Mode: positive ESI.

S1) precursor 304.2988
58.065 | 0.11 <C3H8N+> / 58.078 | 0.02 / 90.978 | 0.04 / 91.054 | 1.00 <C7H7+> / 125.970 | 0.02
136.122 | 0.02 / 212.235 | 0.08 / 213.241 | 0.02 / 236.117 | 0.03 / 304.300 | 0.45 <precursor>
ID: Ion formula C21H38N+; adduct and structure open. A better scan would help confirm this. (p = 0.97). tR 256 s.

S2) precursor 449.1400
91.050 | 0.02 / 99.044 | 0.02 <C5H7O2+> / 147.076 | 0.02 / 245.042 | 0.07 <C11H10NaO5+> / 287.057 | 0.12
287.090 | 0.11 / 288.058 | 0.09 <C13H13NaO6+•> / 354.173 | 0.03 / 407.095 | 0.07 <C17H20NaO10+> / 449.142 | 1.00 <precursor>
ID: Ion C20H26NaO10+, likely [M+Na]+ of C20H26O10; structure open. A better scan would help confirm this. (p = 0.75). tR 155 s.

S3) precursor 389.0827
120.089 | 0.10 / 140.046 | 0.09 <C7H8O3+•> / 167.069 | 0.10 <C9H11O3+> / 167.100 | 0.09 / 185.043 | 0.53
226.039 | 0.14 / 227.031 | 0.80 <C11H8NaO4+> / 249.093 | 0.10 / 371.230 | 0.17 / 389.082 | 1.00 <precursor>
ID: Best ion formula, uncertain: C17H18NaO9+. (p = 0.59). tR 152 s.

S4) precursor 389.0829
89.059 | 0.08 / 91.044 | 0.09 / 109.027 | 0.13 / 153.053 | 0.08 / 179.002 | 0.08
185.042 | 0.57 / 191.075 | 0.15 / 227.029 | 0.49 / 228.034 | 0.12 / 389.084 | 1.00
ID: Best ion formula, uncertain: C17H18NaO9+. tR 153 s.

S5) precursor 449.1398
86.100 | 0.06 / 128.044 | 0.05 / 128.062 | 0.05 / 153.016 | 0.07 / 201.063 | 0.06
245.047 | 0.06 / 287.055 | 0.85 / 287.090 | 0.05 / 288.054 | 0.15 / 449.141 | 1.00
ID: Best ion formula, uncertain: C20H26NaO10+. A better scan would help confirm this. tR 152 s.

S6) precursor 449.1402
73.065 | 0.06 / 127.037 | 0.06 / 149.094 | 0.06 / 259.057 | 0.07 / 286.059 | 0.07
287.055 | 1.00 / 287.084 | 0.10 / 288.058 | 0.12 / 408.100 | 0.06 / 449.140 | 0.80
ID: Ion C20H26NaO10+, likely [M+Na]+ of C20H26O10; structure open. tR 152 s.

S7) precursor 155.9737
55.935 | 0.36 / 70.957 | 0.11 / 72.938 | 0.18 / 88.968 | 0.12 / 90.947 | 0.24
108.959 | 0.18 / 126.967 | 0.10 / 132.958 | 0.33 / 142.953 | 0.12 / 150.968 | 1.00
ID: Likely inorganic or metal-containing ion. A better scan would help confirm this. (p = 0.78). tR 126 s.

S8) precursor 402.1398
77.113 | 0.07 / 137.023 | 0.12 <C7H5O3+> / 149.057 | 0.11 / 163.038 | 0.33 <C9H7O3+> / 177.054 | 1.00 <C10H9O3+>
178.059 | 0.10 / 205.051 | 0.31 <C11H9O4+> / 207.070 | 0.08 / 223.061 | 0.67 <C11H11O5+> / 224.065 | 0.09
ID: Ion C17H24NO10+, likely [M+NH4]+ of C17H20O10; structure open. (p = 0.79). tR 151 s.

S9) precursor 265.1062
77.039 | 0.11 <C6H5+> / 103.054 | 0.07 <C8H7+> / 107.048 | 0.13 <C7H7O+> / 121.064 | 0.24 <C8H9O+> / 135.043 | 0.11 <C8H7O2+>
151.039 | 0.06 <C8H7O3+> / 177.054 | 1.00 <C10H9O3+> / 178.057 | 0.13 / 205.048 | 0.31 <C11H9O4+> / 223.061 | 0.05 <C11H11O5+>
ID: Ion C14H17O5+, likely [M+H]+ of C14H16O5; structure open. (p = 0.89). tR 198 s.

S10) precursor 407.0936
59.057 | 0.13 / 125.092 | 0.13 <C6H14NaO+> / 155.072 | 0.14 / 185.042 | 0.15 <C6H10NaO5+> / 187.080 | 0.13
243.980 | 0.12 / 245.043 | 1.00 / 271.986 | 0.11 / 314.997 | 0.12 / 407.094 | 0.40 <precursor>
ID: Best ion formula, uncertain: C17H20NaO10+. (p = 0.59). tR 151 s.

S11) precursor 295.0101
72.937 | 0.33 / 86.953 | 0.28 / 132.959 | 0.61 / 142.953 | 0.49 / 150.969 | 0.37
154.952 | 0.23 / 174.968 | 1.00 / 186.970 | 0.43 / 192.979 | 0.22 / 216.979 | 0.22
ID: Likely inorganic or metal-containing ion. (p = 0.80). tR 117 s.

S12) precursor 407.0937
177.057 | 0.21 / 185.042 | 0.13 <C6H10NaO5+> / 191.976 | 0.09 / 245.041 | 1.00 <C11H10NaO5+> / 246.050 | 0.15
271.989 | 0.13 / 275.969 | 0.14 / 352.117 | 0.09 / 390.879 | 0.09 / 407.096 | 0.68 <precursor>
ID: Best ion formula, uncertain: C17H20NaO10+. (p = 0.58). tR 150 s.

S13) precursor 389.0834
73.031 | 0.03 / 85.028 | 0.04 <C4H5O2+> / 97.064 | 0.03 <C6H9O+> / 149.020 | 0.03 <C6H6NaO3+> / 151.040 | 0.03 <C8H7O3+>
152.041 | 0.03 / 185.042 | 0.34 <C6H10NaO5+> / 227.031 | 0.22 <C11H8NaO4+> / 326.118 | 0.03 / 389.084 | 1.00 <precursor>
ID: Ion C17H18NaO9+, likely [M+Na]+ of C17H18O9; structure open. (p = 0.83). tR 155 s.

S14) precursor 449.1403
69.033 | 0.02 <C4H5O+> / 85.039 | 0.03 / 260.068 | 0.02 / 287.054 | 0.33 <C13H12NaO6+> / 287.085 | 0.18
288.058 | 0.04 / 288.088 | 0.03 / 407.098 | 0.09 / 430.145 | 0.03 / 449.141 | 1.00 <precursor>
ID: Ion C20H26NaO10+, likely [M+Na]+ of C20H26O10; structure open. (p = 0.77). tR 154 s.

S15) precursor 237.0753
81.034 | 0.20 <C5H5O+> / 89.038 | 0.13 <C7H5+> / 105.072 | 0.10 / 107.011 | 0.15 / 137.023 | 0.31 <C7H5O3+>
161.060 | 0.10 <C10H9O2+> / 163.036 | 0.17 / 164.043 | 0.11 / 177.055 | 1.00 <C10H9O3+> / 205.045 | 0.13
ID: Ion C12H13O5+, likely [M+H]+ of C12H12O5; structure open. (p = 0.72). tR 164 s.

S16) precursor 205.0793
77.037 | 0.06 / 81.034 | 0.04 / 104.051 | 0.05 / 106.064 | 0.22 / 131.061 | 0.19 <C8H7N2+>
163.032 | 0.34 <C8H7N2S+> / 164.040 | 1.00 <C8H8N2S+•> / 165.043 | 0.16 / 166.038 | 0.04 / 205.080 | 0.05 <precursor>
ID: Ion C11H13N2S+, likely [M+H]+ of C11H12N2S; structure open. A better scan would help confirm this. (p = 0.72). tR 203 s.
Chance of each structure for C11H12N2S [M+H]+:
1-methyl-2-prop-2-enylsulfanylbenzimidazole, C=CCSc1nc2ccccc2n1C 0.19
other 0.81

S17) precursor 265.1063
77.038 | 0.15 <C6H5+> / 103.054 | 0.15 <C8H7+> / 107.049 | 0.09 <C7H7O+> / 121.030 | 0.10 / 121.065 | 0.21 <C8H9O+>
135.044 | 0.14 <C8H7O2+> / 137.024 | 0.09 <C7H5O3+> / 177.054 | 1.00 <C10H9O3+> / 178.058 | 0.13 / 205.049 | 0.27 <C11H9O4+>
ID: Ion C14H17O5+, likely [M+H]+ of C14H16O5; structure open. (p = 0.89). tR 197 s.

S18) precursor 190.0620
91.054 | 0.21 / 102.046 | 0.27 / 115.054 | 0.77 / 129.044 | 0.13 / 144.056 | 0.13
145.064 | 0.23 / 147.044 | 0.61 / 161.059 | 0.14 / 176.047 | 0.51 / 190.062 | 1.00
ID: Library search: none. Ranked ion formulas (unconfirmed): C7H13NO3P+, score 0.62. The first would be C7H12NO3P as [M+H]+. If C7H13NO3P+: assigned ions: 176.047 C6H11NO3P+, 91.054 C7H7+. Neutral losses: CH2O2 to 144.056. tR 148 s.

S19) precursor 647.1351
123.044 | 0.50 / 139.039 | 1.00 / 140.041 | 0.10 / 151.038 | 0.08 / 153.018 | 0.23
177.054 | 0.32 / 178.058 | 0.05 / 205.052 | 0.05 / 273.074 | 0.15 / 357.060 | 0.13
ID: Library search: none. Ranked ion formulas (unconfirmed): C28H27N2O16+, score 0.09. tR 156 s.

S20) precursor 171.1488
46.065 | 0.29 <C2H8N+> / 55.054 | 0.20 <C4H7+> / 59.060 | 0.10 <C2H7N2+> / 61.039 | 0.10 / 68.051 | 0.16
70.064 | 0.13 / 72.043 | 1.00 <C3H6NO+> / 83.087 | 0.12 / 89.071 | 0.13 <C3H9N2O+> / 111.091 | 0.33 <C6H11N2+>
ID: Likely 3-Cyclohexyl-1,1-dimethylurea, CN(C)C(=O)NC1CCCCC1 (C9H18N2O, [M+H]+). (p = 0.85). tR 185 s.
Chance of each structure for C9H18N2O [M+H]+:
3-Cyclohexyl-1,1-dimethylurea, CN(C)C(=O)NC1CCCCC1 0.85
other 0.15

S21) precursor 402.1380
61.030 | 0.06 / 121.068 | 0.05 / 136.058 | 0.05 / 163.039 | 0.56 <C9H7O3+> / 164.042 | 0.07
177.054 | 0.86 <C10H9O3+> / 178.058 | 0.19 / 205.048 | 0.25 <C11H9O4+> / 223.060 | 1.00 <C11H11O5+> / 224.062 | 0.13
ID: Ion C17H24NO10+, likely [M+NH4]+ of C17H20O10; structure open. (p = 0.81). tR 150 s.

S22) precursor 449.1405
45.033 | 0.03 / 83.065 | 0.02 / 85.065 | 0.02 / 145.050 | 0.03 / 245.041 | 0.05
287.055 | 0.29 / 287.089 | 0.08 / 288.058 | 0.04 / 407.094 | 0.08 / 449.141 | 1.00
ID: Ion C20H26NaO10+, likely [M+Na]+ of C20H26O10; structure open. tR 155 s.

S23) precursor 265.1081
81.035 | 0.10 / 107.014 | 0.09 / 107.049 | 0.12 <C7H7O+> / 121.065 | 0.17 <C8H9O+> / 151.097 | 0.08
163.039 | 0.36 <C9H7O3+> / 177.055 | 1.00 <C10H9O3+> / 177.079 | 0.11 / 187.084 | 0.09 / 205.050 | 0.18 <C11H9O4+>
ID: Ion C14H17O5+, likely [M+H]+ of C14H16O5; structure open. A better scan would help confirm this. (p = 0.91). tR 154 s.

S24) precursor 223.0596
46.036 | 0.11 / 77.038 | 0.14 <C6H5+> / 91.054 | 0.31 <C7H7+> / 92.059 | 0.16 / 105.043 | 0.12
107.050 | 0.13 <C7H7O+> / 149.061 | 0.16 / 151.040 | 0.13 <C8H7O3+> / 177.054 | 1.00 <C10H9O3+> / 205.052 | 0.15
ID: Ion C11H11O5+, likely [M+H]+ of C11H10O5; structure open. (p = 0.84). tR 196 s.

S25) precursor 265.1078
121.065 | 0.25 <C8H9O+> / 135.042 | 0.14 / 137.025 | 0.35 / 139.077 | 0.14 / 145.064 | 0.15 <C10H9O+>
177.053 | 1.00 <C10H9O3+> / 178.058 | 0.20 / 184.072 | 0.13 <C9H12O4+•> / 189.093 | 0.15 / 205.049 | 0.39 <C11H9O4+>
ID: Ion C14H17O5+, likely [M+H]+ of C14H16O5; structure open. A better scan would help confirm this. (p = 0.91). tR 156 s.

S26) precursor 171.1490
46.065 | 0.92 <C2H8N+> / 55.054 | 0.16 <C4H7+> / 68.047 | 0.09 / 69.034 | 0.08 <C4H5O+> / 70.066 | 0.18
72.045 | 1.00 <C3H6NO+> / 83.085 | 0.60 <C6H11+ (piece *C1CCCCC1)> / 89.072 | 0.74 <C3H9N2O+> / 111.093 | 0.12 / 171.150 | 0.34 <precursor>
ID: Likely 3-Cyclohexyl-1,1-dimethylurea, CN(C)C(=O)NC1CCCCC1 (C9H18N2O, [M+H]+). (p = 0.89). tR 187 s.
Chance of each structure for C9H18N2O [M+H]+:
3-Cyclohexyl-1,1-dimethylurea, CN(C)C(=O)NC1CCCCC1 0.89
other 0.11

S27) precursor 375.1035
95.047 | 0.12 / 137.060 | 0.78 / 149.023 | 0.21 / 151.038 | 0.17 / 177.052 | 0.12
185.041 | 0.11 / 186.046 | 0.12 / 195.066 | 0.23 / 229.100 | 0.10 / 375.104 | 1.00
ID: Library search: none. Formula: undetermined. tR 150 s.

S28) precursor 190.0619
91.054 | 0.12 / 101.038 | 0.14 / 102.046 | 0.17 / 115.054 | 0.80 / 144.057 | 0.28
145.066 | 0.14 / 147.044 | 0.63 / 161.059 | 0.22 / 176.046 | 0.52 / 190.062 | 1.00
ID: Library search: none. Ranked ion formulas (unconfirmed): C7H13NO3P+, score 0.41. Neutral losses: CH2O2 to 144.057. By mass alone: 115.054 C9H7+, 101.038 C8H5+, 91.054 C7H7+. tR 147 s.

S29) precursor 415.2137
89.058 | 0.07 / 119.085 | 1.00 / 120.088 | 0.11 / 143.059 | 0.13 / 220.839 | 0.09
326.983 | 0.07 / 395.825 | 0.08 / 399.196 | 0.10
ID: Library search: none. Ranked ion formulas (unconfirmed): C24H32ClN2O2+, score 0.12. By mass alone: 119.085 C9H11+, 89.058 C4H9O2+. tR 237 s.

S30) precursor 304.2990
58.065 | 0.10 <C3H8N+> / 89.962 | 0.09 / 91.054 | 1.00 <C7H7+> / 92.058 | 0.18 / 113.059 | 0.09
122.062 | 0.06 / 147.116 | 0.06 <C11H15+> / 212.239 | 0.28 / 217.902 | 0.06 / 304.299 | 0.61 <precursor>
ID: Benzododecinium, CCCCCCCCCCCC[N+](C)(C)Cc1ccccc1 or a close isomer (C21H38N, [M]+). Likely class: Benzene and substituted derivatives. A better scan would help confirm this. (p = 0.90). tR 253 s.
Chance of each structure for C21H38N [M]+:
Benzododecinium, CCCCCCCCCCCC[N+](C)(C)Cc1ccccc1 0.90
other 0.10

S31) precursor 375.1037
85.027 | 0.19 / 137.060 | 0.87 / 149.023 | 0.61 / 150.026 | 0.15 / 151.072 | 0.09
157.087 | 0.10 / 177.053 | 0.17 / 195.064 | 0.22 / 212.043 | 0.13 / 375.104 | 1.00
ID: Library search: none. Formula: undetermined. tR 151 s.

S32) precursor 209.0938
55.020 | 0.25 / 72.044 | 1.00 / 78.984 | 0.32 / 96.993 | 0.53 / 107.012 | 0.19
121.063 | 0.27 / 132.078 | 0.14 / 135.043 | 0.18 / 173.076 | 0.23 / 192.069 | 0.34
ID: Ion formula C7H17N2O3S+; adduct and structure open. A better scan would help confirm this. tR 156 s.

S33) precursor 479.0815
73.044 | 0.07 / 85.028 | 0.12 <C4H5O2+> / 97.027 | 0.08 <C5H5O2+> / 113.022 | 0.09 <C5H5O3+> / 159.027 | 0.10
285.038 | 0.07 <C15H9O6+> / 302.046 | 0.07 / 303.050 | 1.00 <C15H11O7+> / 304.052 | 0.12 / 317.065 | 0.22 <C16H13O7+>
ID: Tentatively Quercetin-3-O-glucuronide, O=C(O)C1OC(Oc2c(-c3ccc(O)c(O)c3)oc3cc(O)cc(O)c3c2=O)C(O)C(O)C1O or a related isomer (C21H18O13, [M+H]+). (p = 0.56). tR 151 s.
Chance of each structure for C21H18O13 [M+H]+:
Quercetin-3-O-glucuronide, O=C(O)C1OC(Oc2c(-c3ccc(O)c(O)c3)oc3cc(O)cc(O)c3c2=O)C(O)C(O)C1O 0.25
other 0.75

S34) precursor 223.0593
55.015 | 0.11 / 77.040 | 0.10 <C6H5+> / 91.054 | 0.33 <C7H7+> / 91.069 | 0.11 / 95.052 | 0.10
105.047 | 0.15 / 177.054 | 1.00 <C10H9O3+> / 178.057 | 0.13 / 181.053 | 0.11 / 205.051 | 0.12
ID: Ion C11H11O5+, likely [M+H]+ of C11H10O5; structure open. A better scan would help confirm this. (p = 0.78). tR 197 s.

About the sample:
Sample origin: Nepenthes x ventrata
MS platform: Bruker Daltonics maXis series
Study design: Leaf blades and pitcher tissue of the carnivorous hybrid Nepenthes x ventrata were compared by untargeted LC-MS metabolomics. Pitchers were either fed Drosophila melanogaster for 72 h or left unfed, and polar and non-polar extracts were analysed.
Time: 72 h
Extract: non-polar (MTBE)
Treatment: untreated (no prey)
Material: pitcher tissue
Method: diluted 1:10 injection, positive mode
Study: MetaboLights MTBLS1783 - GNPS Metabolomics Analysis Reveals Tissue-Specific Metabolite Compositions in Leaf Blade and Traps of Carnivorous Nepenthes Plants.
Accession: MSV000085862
